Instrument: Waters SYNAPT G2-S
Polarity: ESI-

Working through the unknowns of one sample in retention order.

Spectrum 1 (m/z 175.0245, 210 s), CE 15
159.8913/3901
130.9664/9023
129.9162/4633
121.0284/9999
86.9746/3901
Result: Tentative composition C6H7O6-. Much of the strong signal is not assigned to this ion. The spectrum may be mixed.

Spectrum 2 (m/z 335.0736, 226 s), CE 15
335.0732/9999 (precursor)
244.8845/933
243.8781/1119
198.0773/1288
190.0722/970
163.1127/1194 (C11H15O-)
149.0603/1101 (C9H9O2-)
140.0501/1194
137.0595/4799
136.0547/1064
136.0500/958
111.0081/1138 (C5H3O3-)
87.0079/1437 (C3H3O3-)
85.0306/3088 (C4H5O2-)
Result: Tentative composition C14H16NaO8-. Another ion of the same compound would help confirm this. Confidence 0.77.

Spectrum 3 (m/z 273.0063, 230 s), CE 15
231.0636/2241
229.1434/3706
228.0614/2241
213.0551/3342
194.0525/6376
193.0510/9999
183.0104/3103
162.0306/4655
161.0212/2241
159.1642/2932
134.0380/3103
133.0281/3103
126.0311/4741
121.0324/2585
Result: Tentative composition C10H9O7S-. A better scan would help confirm this. Much of the strong signal is not assigned to this ion.

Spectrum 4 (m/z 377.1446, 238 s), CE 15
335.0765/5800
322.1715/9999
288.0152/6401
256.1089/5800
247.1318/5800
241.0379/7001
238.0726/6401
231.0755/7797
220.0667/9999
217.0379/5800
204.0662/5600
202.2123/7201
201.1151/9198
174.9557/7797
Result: Tentative composition C16H25O10-. Another ion of the same compound would help confirm this. Much of the strong signal is not assigned to this ion.

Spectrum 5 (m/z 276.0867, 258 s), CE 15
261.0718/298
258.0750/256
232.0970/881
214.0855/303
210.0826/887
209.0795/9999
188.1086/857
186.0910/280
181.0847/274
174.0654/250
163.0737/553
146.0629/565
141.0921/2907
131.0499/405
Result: Tentative composition C14H14NO5-. A better scan would help confirm this. Much of the strong signal is not assigned to this ion.

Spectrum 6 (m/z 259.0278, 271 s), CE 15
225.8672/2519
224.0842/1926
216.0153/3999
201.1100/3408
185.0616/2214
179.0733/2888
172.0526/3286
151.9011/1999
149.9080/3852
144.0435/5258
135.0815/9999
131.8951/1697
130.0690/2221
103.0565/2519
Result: The ion is C10H11O6S-. A better scan would help confirm this. Much of the strong signal is not assigned to this ion.

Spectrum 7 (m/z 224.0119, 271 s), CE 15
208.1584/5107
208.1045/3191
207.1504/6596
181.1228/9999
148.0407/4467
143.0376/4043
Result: The ion is C10H7ClNO3-. A better scan would help confirm this. Much of the strong signal is not assigned to this ion.

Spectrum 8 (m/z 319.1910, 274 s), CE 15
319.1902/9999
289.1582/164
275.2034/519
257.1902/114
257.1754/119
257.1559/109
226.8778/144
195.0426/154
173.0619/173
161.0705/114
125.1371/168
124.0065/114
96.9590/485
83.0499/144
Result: Tentative composition C19H27O4-.

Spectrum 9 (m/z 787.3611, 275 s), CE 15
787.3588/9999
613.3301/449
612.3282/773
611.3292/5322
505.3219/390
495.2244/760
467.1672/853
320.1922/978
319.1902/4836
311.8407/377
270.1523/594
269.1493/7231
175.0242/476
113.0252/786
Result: Precursor loses C6H8O6 to 611.3292. Low-mass fragments fit 113.0252 C5H5O3-.

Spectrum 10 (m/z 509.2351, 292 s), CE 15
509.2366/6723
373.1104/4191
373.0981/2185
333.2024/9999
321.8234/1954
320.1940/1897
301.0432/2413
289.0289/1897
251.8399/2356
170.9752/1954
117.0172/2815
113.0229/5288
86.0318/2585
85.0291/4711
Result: Precursor loses C6H8O6 to 333.2024.

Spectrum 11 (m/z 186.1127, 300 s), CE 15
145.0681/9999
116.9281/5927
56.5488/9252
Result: Tentative composition C9H16NO3-. A better scan would help confirm this. Much of the strong signal is not assigned to this ion.

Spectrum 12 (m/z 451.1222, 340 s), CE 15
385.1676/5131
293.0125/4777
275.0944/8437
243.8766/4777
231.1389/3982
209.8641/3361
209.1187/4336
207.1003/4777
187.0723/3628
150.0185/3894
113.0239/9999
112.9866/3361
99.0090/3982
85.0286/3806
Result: Low-mass fragments fit 99.0090 C4H3O3-.

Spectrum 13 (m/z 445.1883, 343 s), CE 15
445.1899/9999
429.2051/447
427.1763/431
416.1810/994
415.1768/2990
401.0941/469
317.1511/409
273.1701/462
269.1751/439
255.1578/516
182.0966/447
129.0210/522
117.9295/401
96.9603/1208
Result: Precursor loses H2O to 427.1763, CH2O to 415.1768.

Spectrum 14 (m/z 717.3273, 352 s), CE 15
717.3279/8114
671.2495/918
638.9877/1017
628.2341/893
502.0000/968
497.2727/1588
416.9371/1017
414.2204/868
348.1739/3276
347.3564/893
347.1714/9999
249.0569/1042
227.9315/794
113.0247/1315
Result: Low-mass fragments fit 113.0247 C5H5O3-.

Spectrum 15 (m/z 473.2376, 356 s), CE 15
457.1741/867
318.1717/627
290.1737/417
277.1613/1099
276.1590/9999
275.1529/2842
274.1457/479
230.0780/514
191.0690/594
167.0217/417
159.0293/1289 (C6H7O5-)
135.0445/1784 (C8H7O2-)
113.0238/685 (C5H5O3-)
71.0130/531 (C3H3O2-)
Result: Tentative composition C23H37O10-. A better scan would help confirm this. Confidence 0.80.

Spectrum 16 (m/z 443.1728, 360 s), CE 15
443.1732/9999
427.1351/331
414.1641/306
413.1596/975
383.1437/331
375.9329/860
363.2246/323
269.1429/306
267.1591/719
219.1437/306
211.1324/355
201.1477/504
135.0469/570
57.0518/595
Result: Unassigned.

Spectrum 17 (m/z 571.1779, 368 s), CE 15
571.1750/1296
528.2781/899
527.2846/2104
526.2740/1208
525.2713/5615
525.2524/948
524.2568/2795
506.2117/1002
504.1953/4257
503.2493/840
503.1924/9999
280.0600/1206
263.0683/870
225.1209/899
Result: Tentative composition C27H32NaO12-. Another ion of the same compound would help confirm this.

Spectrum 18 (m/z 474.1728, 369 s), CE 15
474.1728/9999 (precursor)
429.6885/834
412.1873/1142
411.1845/1943
407.1164/2223
389.2162/1080
363.1281/1050
301.2019/864
299.0911/1034
276.1614/3952 (C16H22NO3-)
213.1177/988
143.0700/1003 (C5H12NaO3-)
99.0101/834 (C4H3O3-)
85.0285/1520
Result: C22H29NNaO9-; most likely C22H31NO9 as [M+Na-2H]-. No structure assigned. Another ion of the same compound would help confirm this. Confidence 0.81.

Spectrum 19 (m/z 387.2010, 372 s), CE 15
387.2040/2639 (precursor)
378.4544/1080
226.0861/1147
213.1495/9999 (C12H21O3-)
211.1335/2582 (C12H19O3-)
189.0576/988 (C11H9O3-)
175.1137/909 (C12H15O-)
169.1584/1041
167.1444/3536 (C11H19O-)
114.0284/1384
113.0236/3749 (C5H5O3-)
97.1136/857
96.9599/4679
85.0301/4054 (C4H5O2-)
Result: Tentative composition C19H31O8-. Confidence 0.60.

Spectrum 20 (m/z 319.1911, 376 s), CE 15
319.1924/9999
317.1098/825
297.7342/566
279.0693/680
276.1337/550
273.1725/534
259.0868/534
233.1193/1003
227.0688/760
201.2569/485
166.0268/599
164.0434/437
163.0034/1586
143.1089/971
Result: Tentative composition C19H27O4-.

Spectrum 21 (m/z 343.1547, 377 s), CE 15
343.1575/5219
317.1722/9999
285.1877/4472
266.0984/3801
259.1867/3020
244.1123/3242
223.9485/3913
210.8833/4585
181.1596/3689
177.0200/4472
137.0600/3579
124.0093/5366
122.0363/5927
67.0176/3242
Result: Tentative composition C20H23O5-. Much of the strong signal is not assigned to this ion.

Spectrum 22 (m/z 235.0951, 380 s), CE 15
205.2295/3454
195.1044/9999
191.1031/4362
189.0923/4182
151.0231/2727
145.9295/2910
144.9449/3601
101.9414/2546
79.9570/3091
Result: The ion is C11H16NaO4-. Another ion of the same compound would help confirm this.

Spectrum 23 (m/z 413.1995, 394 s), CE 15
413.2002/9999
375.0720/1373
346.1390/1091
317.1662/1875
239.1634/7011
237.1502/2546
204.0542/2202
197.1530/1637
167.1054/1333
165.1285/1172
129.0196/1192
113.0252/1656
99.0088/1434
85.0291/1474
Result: Low-mass fragments fit 113.0252 C5H5O3-, 99.0088 C4H3O3-.

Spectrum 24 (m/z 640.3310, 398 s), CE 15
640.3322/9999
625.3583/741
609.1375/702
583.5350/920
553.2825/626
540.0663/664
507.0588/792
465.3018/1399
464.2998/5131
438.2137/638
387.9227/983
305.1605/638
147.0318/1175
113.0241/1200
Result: Precursor loses C6H8O6 to 464.2998.

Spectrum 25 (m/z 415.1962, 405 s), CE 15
355.2070/1057
349.2024/581
347.1812/906
243.1565/604
241.1863/851
241.1803/873 (C14H25O3-)
240.1671/1335
239.1643/9999 (C14H23O3-)
197.1532/790 (C12H21O2-)
181.1232/732 (C11H17O2-)
179.1452/1010 (C12H19O-)
115.0025/882 (C4H3O4-)
113.0226/1387
96.9601/2032
Result: Tentative composition C20H31O9-. Confidence 0.58.

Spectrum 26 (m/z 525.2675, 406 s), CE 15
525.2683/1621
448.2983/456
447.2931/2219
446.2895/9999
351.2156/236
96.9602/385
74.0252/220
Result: Tentative composition C27H41O10-. A better scan would help confirm this. Much of the strong signal is not assigned to this ion.

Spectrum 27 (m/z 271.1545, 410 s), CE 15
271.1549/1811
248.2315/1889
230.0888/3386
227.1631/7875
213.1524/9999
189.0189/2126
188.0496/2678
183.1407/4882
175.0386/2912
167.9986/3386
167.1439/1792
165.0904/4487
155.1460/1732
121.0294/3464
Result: Tentative composition C14H23O5-. Much of the strong signal is not assigned to this ion.

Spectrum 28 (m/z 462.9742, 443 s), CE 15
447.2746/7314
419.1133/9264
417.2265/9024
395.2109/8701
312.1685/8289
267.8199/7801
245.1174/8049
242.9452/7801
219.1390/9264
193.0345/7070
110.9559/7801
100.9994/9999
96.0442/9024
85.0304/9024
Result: Tentative composition C18H14Cl3O8-. A better scan would help confirm this. Much of the strong signal is not assigned to this ion.

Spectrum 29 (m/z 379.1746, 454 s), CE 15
314.1733/341
313.1689/505
312.1719/1791
311.1685/9999
252.1321/217
235.1704/372
206.1636/267
184.0179/1473
183.0122/3735 (C5H5F2O5-)
179.1450/323
174.9560/279
161.0504/205
130.9657/360
Result: Tentative composition C18H26F3O5-. Another ion of the same compound would help confirm this. Confidence 0.64.
